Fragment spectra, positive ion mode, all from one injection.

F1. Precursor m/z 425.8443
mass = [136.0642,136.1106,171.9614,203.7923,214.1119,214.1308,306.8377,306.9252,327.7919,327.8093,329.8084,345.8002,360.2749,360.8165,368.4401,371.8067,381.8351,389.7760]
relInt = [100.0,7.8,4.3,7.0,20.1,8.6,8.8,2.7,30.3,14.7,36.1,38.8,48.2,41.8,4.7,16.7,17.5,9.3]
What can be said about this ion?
Likely inorganic or metal-containing ion. (p = 0.65). Observed at 0.5 min.

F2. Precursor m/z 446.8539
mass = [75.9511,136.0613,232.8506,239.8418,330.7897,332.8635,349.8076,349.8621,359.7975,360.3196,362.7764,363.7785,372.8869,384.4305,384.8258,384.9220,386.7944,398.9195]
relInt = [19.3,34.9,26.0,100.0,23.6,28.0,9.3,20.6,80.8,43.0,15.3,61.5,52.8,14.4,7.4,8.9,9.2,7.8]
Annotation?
Likely inorganic or metal-containing ion. (p = 0.65). Observed at 0.6 min.

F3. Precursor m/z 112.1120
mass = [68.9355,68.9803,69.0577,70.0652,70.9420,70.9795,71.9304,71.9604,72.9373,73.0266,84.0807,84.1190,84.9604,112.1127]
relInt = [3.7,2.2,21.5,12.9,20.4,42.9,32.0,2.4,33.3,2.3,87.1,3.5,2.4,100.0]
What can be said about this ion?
Composition C7H14N+; not identified further. May be an in-source fragment. Observed at 0.8 min.

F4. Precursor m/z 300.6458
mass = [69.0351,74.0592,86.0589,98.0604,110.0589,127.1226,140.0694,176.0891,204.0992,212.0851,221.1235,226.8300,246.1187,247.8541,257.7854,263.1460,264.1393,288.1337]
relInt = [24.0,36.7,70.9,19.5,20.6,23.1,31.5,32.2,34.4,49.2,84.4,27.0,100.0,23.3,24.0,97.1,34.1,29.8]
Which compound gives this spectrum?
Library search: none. Formula: undetermined. Observed at 0.9 min.

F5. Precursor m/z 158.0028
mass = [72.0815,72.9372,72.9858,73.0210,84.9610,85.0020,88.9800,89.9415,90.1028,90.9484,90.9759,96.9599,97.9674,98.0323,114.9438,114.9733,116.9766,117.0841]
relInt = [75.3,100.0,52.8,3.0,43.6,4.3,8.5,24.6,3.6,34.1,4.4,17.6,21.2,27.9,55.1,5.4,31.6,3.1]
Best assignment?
Likely inorganic or metal-containing ion. (p = 0.65). Observed at 0.9 min.

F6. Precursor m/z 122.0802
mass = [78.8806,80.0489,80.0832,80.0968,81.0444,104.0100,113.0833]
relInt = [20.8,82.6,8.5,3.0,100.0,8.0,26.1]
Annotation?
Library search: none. Formula: undetermined. Observed at 1.2 min.

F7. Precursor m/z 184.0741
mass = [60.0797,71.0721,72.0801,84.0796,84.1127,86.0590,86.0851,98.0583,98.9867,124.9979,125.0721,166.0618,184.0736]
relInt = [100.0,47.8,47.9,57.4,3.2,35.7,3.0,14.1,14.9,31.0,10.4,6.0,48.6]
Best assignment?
Composition C5H15NO4P+; not identified further. A better scan would help confirm this. Observed at 1.2 min.

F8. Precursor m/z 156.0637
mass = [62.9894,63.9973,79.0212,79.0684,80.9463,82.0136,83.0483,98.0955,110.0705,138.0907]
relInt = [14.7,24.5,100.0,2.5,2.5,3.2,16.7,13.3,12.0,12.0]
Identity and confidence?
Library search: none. Formula: undetermined. Observed at 1.4 min.

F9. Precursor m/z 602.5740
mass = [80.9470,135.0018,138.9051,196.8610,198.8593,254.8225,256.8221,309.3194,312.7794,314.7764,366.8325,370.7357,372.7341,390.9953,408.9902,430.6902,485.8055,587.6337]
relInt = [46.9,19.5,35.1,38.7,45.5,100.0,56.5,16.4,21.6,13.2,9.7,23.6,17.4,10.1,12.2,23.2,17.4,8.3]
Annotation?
Likely inorganic or metal-containing ion. (p = 0.65). Observed at 1.5 min.

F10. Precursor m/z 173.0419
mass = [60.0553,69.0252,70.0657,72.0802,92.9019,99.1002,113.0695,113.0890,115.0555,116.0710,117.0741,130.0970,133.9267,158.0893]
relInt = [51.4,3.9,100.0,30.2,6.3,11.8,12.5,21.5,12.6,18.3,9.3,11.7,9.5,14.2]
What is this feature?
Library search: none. Formula: undetermined. Observed at 1.5 min.

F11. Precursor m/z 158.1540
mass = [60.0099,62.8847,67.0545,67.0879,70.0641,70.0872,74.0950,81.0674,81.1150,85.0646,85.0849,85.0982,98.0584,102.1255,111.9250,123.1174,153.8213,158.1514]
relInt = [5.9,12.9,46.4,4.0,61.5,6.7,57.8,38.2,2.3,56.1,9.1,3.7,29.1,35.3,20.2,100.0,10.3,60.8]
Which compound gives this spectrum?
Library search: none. Formula: undetermined. Precursor loses H2O + NH3 to 123.1174. Observed at 1.7 min.

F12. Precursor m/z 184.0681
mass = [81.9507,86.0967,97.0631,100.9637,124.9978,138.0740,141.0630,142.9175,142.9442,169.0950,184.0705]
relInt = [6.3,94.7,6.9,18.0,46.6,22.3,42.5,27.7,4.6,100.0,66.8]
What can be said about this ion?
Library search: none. Formula: undetermined. Precursor loses HNCO to 141.0630. Observed at 1.7 min.

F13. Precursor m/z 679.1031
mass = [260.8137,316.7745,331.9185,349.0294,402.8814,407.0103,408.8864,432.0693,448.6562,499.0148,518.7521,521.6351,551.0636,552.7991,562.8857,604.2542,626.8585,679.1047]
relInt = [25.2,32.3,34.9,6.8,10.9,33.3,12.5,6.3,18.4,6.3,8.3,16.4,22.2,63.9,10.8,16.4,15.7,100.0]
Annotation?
Likely inorganic or metal-containing ion. (p = 0.65). Observed at 1.7 min.

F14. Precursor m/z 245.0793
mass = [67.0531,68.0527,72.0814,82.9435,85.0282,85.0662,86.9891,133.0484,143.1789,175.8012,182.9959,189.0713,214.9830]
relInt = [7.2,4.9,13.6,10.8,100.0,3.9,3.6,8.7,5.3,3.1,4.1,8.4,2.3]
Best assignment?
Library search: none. Formula: undetermined. Observed at 1.7 min.

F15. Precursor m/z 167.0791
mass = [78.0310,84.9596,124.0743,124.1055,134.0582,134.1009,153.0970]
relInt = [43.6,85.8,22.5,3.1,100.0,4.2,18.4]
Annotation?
Best ion formula, uncertain: C6H12N2NaO2+. Observed at 1.8 min.

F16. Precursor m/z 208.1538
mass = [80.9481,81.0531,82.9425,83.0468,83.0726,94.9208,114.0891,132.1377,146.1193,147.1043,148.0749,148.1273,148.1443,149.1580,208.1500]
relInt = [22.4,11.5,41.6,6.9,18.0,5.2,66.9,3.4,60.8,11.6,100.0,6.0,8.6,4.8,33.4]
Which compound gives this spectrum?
Best ion formula, uncertain: C9H22NO4+. A better scan would help confirm this. Much of the strong signal is not assigned to this ion. Observed at 1.8 min.

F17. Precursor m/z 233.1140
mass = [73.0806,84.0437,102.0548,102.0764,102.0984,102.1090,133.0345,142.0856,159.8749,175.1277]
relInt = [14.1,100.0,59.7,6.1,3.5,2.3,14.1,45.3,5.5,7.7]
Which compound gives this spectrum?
Ion C9H17N2O5+, likely [M+H]+ of C9H16N2O5; structure open. Class: Carboxylic acids and derivatives. A better scan would help confirm this. (p = 0.87). Observed at 1.9 min.
Candidates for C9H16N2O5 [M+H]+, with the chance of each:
gamma-Glutamyl-2-aminobutyric acid, CCC(NC(=O)CCC(N)C(=O)O)C(=O)O: 0.14
none of these: 0.86
Annotated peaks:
m/z 142.0856 C7H12NO2+ loss of C2H5NO3
m/z 102.0548 C4H8NO2+
m/z 84.0437 C4H6NO+

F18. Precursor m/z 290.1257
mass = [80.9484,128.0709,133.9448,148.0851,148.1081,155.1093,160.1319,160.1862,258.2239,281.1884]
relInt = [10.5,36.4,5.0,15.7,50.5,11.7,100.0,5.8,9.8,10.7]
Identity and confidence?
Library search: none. Formula: undetermined. Observed at 1.9 min.

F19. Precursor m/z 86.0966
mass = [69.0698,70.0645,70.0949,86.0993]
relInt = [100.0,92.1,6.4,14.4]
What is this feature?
Ion C5H12N+, likely [M+H]+ of C5H11N; structure open. (p = 0.87). Observed at 1.9 min.
Candidates, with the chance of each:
Piperidine, C1CCNCC1 as [M+H]+: 0.16
Cyclopentylamine, NC1CCCC1 as [M+H]+: 0.07
methyl-methylidene-propan-2-ylazanium, C=[N+](C)C(C)C as [M]+: 0.03
none of these: 0.74
Annotated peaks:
m/z 70.0645 C4H8N+ loss of CH4
m/z 69.0698 C5H9+ loss of NH3

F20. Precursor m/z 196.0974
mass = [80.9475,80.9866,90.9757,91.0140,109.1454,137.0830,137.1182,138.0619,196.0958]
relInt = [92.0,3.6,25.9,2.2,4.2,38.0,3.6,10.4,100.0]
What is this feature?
Best ion formula, uncertain: C10H14NO3+. May be an in-source fragment. Observed at 2.2 min.

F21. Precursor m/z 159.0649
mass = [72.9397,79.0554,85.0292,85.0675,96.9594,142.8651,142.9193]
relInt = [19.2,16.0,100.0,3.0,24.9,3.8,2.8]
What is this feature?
Best ion formula, uncertain: C7H11O4+. (p = 0.82). Observed at 2.2 min.
Annotated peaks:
m/z 85.0292 C4H5O2+ loss of C3H6O2

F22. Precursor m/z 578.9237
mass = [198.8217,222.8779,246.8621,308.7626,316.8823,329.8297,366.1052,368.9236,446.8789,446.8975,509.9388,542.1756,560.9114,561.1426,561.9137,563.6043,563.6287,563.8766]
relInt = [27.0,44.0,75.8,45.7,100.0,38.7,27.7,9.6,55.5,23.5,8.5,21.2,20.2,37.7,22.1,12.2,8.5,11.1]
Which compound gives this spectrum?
Likely inorganic or metal-containing ion. (p = 0.65). Observed at 2.3 min.

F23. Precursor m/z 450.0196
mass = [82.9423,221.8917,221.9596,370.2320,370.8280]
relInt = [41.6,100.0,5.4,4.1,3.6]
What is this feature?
Likely inorganic or metal-containing ion. (p = 0.65). Observed at 2.3 min.

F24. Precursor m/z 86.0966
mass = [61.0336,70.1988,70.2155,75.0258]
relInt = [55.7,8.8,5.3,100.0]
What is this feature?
Best ion formula, uncertain: C5H12N+. A better scan would help confirm this. Observed at 2.4 min.

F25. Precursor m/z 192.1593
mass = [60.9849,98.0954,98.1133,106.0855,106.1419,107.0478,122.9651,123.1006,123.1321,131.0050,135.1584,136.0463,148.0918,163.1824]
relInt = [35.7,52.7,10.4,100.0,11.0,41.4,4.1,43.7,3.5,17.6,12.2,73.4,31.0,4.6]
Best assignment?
Ion C9H22NO3+, likely [M+H]+ of C9H21NO3; structure open. Much of the strong signal is not assigned to this ion. Observed at 2.4 min.

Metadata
Organism or sample type: Homo sapiens
MS platform: 6540 Q-TOF LC/MS
Preparation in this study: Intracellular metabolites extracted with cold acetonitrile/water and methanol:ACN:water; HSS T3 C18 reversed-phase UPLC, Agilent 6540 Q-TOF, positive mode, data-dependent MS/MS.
Sample metadata: time: 16 h; material: MAIT cells (CD161+ TCR Va7.2+), intracellular extract; treatment: IL-12/IL-18 cytokines
Title: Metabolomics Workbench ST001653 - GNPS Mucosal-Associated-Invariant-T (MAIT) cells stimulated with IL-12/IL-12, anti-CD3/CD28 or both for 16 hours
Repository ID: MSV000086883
